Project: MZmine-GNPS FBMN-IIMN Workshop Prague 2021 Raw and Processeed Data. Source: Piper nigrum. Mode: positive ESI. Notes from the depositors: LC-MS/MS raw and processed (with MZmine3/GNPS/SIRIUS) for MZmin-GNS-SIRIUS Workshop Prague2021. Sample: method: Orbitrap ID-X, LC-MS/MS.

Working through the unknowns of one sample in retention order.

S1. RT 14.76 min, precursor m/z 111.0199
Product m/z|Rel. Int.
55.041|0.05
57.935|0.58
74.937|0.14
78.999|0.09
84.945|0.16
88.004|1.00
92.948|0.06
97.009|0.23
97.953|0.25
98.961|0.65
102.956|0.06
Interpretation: Reads as inorganic or metal-containing ion.

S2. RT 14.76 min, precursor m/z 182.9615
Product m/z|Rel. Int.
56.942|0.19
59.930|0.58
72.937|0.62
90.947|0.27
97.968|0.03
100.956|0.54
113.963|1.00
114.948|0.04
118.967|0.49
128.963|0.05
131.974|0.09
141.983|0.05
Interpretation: Reads as inorganic or metal-containing ion.

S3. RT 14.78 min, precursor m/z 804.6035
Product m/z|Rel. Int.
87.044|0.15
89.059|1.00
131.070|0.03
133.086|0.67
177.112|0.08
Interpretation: Fragments with one fitting formula: 133.086 C6H13O3+, 89.059 C4H9O2+, 87.044 C4H7O2+. Commonly read as 133.086 (polyethylene glycol unit), 89.059 (polyethylene glycol unit), though other structures fit. No confident formula. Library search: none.

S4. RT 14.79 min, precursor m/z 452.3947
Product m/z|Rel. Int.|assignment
71.085|0.06|C5H11+
73.028|0.15|C3H5O2+
85.101|0.05|C6H13+
87.044|0.12|C4H7O2+
89.059|1.00|
95.085|0.04|
103.039|0.17|C4H7O3+
121.086|0.06|C5H13O3+
131.070|0.07|C6H11O3+
133.086|0.39|
151.096|0.05|C6H15O4+
197.189|0.05|C13H25O+
239.148|0.07|C10H23O6+
Interpretation: [M+NH4]+ of C24H50O6; a weak lead is CCCCCCCCCCCCCCOCCOCCOCCOCCOCCO or something close to it. Likely class: Organooxygen compounds.
Structure candidates for C24H50O6 [M+NH4]+, most likely first: CCCCCCCCCCCCCCOCCOCCOCCOCCOCCO: 53%; none of these: 47%

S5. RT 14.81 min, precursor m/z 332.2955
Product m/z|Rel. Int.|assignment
67.054|0.39|C5H7+
69.070|0.10|C5H9+
70.065|0.14|C4H8N+
72.080|1.00|C4H10N+
79.054|0.19|C6H7+
81.070|0.42|C6H9+
91.054|0.41|C7H7+
93.069|0.24|C7H9+
95.085|0.32|C7H11+
98.060|0.60|C5H8NO+
107.085|0.13|C8H11+
109.101|0.12|C8H13+
119.085|0.14|C9H11+
121.101|0.17|C9H13+
135.116|0.08|C10H15+
140.107|0.08|C8H14NO+
154.122|0.09|C9H16NO+
240.268|0.10|C16H34N+ loss of C6H4O
Interpretation: Likely formula C22H37NO ([M+H]+, ion C22H38NO+).

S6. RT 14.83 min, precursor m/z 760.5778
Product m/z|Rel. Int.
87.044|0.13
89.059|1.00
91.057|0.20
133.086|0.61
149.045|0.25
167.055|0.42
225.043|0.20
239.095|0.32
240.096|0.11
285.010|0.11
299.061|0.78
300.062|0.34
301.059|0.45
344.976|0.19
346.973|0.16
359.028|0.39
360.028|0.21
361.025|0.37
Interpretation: Tentative composition C38H82NO13+.

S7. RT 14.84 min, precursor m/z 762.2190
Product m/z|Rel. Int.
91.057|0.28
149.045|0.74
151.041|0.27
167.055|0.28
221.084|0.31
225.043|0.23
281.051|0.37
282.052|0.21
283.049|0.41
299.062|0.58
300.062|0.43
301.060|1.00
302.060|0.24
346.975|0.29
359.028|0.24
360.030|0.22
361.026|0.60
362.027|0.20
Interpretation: No confident formula. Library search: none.

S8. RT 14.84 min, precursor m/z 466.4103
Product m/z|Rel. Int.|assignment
71.085|0.04|
87.044|0.39|C4H7O2+
89.059|1.00|
103.039|0.76|C4H7O3+
103.075|0.09|C5H11O2+
121.086|0.19|C5H13O3+
131.070|0.20|C6H11O3+
133.086|0.61|
207.123|0.09|C9H19O5+
Interpretation: Likely formula C25H52O6 ([M+NH4]+, ion C25H56NO6+). A better scan would help confirm this.
Structure candidates for C25H52O6 [M+NH4]+, most likely first: CCCCCCCCCCCCCCCOCCOCCOCCOCCOCCO: 21%; CCCCCCCCCCCCCC(C)OCCOCCOCCOCCOCCO (in silico): 4%; none of these: 75%
